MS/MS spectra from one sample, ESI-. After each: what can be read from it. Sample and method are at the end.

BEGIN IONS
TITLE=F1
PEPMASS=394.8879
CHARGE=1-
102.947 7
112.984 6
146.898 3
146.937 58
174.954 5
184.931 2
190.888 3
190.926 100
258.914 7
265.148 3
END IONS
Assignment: Reads as inorganic or metal-containing ion. Confidence 0.80. RT = 15.0 min Collision energy 25.

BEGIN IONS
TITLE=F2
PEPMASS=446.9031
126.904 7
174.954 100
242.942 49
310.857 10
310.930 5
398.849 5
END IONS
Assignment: Reads as inorganic or metal-containing ion. Confidence 0.80. RT = 15.0 min Collision energy 25.

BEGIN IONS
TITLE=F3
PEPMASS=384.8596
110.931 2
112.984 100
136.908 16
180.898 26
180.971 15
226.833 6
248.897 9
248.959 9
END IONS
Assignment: Reads as inorganic or metal-containing ion. Confidence 0.80. The spectrum may be mixed. RT = 15.0 min Collision energy 25.

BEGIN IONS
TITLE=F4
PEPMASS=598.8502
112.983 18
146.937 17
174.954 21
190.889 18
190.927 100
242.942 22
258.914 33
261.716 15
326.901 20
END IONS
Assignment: Reads as inorganic or metal-containing ion. Confidence 0.80. RT = 15.0 min Collision energy 25.

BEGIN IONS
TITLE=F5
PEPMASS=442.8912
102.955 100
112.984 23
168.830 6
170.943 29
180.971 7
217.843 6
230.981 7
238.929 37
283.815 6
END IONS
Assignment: Reads as inorganic or metal-containing ion. Confidence 0.80. RT = 15.0 min Collision energy 25.

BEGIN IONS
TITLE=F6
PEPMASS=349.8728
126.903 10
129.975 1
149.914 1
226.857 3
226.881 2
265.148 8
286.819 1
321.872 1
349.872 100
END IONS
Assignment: Reads as inorganic or metal-containing ion. A better scan would help confirm this. Confidence 0.78. RT = 15.0 min Collision energy 25.

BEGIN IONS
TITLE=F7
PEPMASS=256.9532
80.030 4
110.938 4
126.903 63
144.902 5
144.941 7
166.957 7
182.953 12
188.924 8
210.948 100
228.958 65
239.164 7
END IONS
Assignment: Reads as inorganic or metal-containing ion. Confidence 0.80. The spectrum may be mixed. RT = 15.0 min Collision energy 25.

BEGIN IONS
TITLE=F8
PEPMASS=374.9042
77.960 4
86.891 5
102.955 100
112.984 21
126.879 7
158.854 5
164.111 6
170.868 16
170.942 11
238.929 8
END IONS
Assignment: Reads as salt cluster ion (C5H5O10ClNa5-). A better scan would help confirm this. Confidence 0.95. RT = 15.1 min Collision energy 25.

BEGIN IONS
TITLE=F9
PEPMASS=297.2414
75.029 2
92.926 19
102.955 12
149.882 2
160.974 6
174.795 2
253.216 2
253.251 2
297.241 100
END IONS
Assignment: Reads as inorganic or metal-containing ion. Confidence 0.80. RT = 15.1 min Collision energy 25.

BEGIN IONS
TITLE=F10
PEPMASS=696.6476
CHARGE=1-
78.668 9
87.649 12
98.268 10
110.931 12
111.558 11
125.201 10
176.247 10
184.434 10
196.482 12
650.642 100 C42H84NO3- (loss of CH2O2)
END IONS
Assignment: The ion is C43H86NO5-. A better scan would help confirm this. Confidence 0.98. RT = 15.1 min Collision energy 25.

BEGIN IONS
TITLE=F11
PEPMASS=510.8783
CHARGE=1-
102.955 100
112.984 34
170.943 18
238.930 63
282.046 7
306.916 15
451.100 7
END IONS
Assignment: Reads as inorganic or metal-containing ion. Confidence 0.80. RT = 15.1 min Collision energy 25.

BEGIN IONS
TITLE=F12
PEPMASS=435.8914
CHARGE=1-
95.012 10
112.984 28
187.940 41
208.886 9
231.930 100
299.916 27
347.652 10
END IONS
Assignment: Reads as inorganic or metal-containing ion. Confidence 0.80. RT = 15.2 min Collision energy 25.

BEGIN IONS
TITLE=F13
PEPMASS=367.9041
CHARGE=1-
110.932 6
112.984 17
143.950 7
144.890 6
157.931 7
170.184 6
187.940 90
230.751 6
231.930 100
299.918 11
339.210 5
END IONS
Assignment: Reads as inorganic or metal-containing ion. Confidence 0.80. RT = 15.2 min Collision energy 25.

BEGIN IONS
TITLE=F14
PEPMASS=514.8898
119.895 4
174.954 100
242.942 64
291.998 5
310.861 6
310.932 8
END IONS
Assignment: Reads as inorganic or metal-containing ion. Confidence 0.80. RT = 15.2 min Collision energy 25.

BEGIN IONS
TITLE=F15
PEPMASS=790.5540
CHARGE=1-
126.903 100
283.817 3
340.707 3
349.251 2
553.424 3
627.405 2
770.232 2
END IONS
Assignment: Tentative composition C42H81NO10P-. Much of the strong signal is not assigned to this ion. RT = 15.2 min Collision energy 25.

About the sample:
Source: Mus musculus
MS platform: Thermo Q Exactive Plus Orbitrap
Study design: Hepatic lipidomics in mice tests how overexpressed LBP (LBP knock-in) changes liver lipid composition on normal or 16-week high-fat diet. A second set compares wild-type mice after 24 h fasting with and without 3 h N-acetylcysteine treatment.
Genotype: wild type
Material: liver
Time: 16 weeks
Method: negative mode, reversed phase C18
Treatment: normal diet
Project: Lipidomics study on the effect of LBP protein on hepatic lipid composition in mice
